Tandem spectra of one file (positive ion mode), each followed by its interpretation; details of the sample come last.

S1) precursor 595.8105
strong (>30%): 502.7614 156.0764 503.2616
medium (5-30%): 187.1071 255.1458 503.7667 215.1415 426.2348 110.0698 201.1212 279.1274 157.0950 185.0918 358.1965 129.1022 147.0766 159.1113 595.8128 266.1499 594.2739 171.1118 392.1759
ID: By mass alone: 156.0764 C6H10N3O2+, 147.0766 C5H11N2O3+, 129.1022 C6H13N2O+. No confident formula. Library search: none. RT 183 s.

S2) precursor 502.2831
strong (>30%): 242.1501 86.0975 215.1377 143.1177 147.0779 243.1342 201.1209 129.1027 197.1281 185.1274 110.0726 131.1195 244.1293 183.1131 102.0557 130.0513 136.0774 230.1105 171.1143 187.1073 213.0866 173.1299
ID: By mass alone: 143.1177 C7H15N2O+, 129.1027 C6H13N2O+. No confident formula. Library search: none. RT 184 s.

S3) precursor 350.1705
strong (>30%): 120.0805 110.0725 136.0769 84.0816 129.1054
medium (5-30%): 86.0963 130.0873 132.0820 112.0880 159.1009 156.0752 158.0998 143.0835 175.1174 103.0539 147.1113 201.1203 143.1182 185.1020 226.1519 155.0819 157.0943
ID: By mass alone: 155.0819 C7H11N2O2+, 143.1182 C7H15N2O+, 120.0805 C8H10N+, 103.0539 C8H7+, 86.0963 C5H12N+. No confident formula. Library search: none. RT 181 s.

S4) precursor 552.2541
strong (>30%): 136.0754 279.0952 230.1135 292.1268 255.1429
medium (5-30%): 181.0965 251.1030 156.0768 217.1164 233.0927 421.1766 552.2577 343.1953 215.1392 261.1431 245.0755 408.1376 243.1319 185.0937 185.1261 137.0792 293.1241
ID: By mass alone: 156.0768 C6H10N3O2+, 136.0754 C8H10NO+. No confident formula. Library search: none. RT 184 s.

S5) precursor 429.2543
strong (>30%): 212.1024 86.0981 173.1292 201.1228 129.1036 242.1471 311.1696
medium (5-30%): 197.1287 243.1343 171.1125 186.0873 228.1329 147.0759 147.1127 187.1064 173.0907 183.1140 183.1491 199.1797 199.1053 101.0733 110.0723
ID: By mass alone: 171.1125 C8H15N2O2+, 147.1127 C6H15N2O2+, 147.0759 C5H11N2O3+. No confident formula. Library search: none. RT 185 s.

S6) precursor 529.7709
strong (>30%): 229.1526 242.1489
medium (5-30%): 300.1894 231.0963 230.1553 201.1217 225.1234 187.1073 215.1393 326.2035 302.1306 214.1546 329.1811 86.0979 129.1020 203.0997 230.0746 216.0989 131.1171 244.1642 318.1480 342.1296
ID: By mass alone: 129.1020 C6H13N2O+. No confident formula. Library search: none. RT 182 s.

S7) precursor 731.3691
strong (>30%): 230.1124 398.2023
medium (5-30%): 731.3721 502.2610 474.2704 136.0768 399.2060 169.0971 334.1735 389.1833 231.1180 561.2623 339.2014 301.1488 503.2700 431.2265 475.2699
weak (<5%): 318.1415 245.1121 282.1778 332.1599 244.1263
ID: Tentative composition C34H51N8O10+. Confidence 0.65. RT 185 s.
Peaks:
- 169.0971 = C8H13N2O2+
- 230.1124 = C9H16N3O4+
- 245.1121 = C10H17N2O5+
- 282.1778 = C9H24N5O5+
- 301.1488 = C11H25O9+
- 332.1599 = C17H22N3O4+
- 389.1833 = C20H21N8O+
- 431.2265 = C21H35O9+
- 502.2610 = C20H36N7O8+
- 561.2623 = C21H37N8O10+
- 731.3721 = C34H51N8O10+ precursor

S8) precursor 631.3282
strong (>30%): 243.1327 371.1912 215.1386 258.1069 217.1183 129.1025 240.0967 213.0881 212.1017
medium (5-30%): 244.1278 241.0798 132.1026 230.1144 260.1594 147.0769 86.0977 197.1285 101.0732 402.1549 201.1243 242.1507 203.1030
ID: C27H47N6O11+; most likely C27H46N6O11 as [M+H]+. No structure assigned. Confidence 0.79. RT 185 s.
Peaks:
- 129.1025 = C6H13N2O+
- 132.1026 = C6H14NO2+
- 147.0769 = C5H11N2O3+
- 197.1285 = C10H17N2O2+
- 212.1017 = C7H12N6O2+•
- 213.0881 = C10H9N6+
- 215.1386 = C10H19N2O3+
- 217.1183 = C9H17N2O4+
- 243.1327 = C9H17N5O3+•
- 244.1278 = C8H16N6O3+•
- 258.1069 = C8H14N6O4+•
- 260.1594 = C11H22N3O4+

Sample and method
Source: Mus musculus
MS platform: maXis 4G
Run details: material: duodenum; treatment: glycocholic acid gavage; extract: methanol-water (7:3)
Project: Bile acids gavage experiment
Accession: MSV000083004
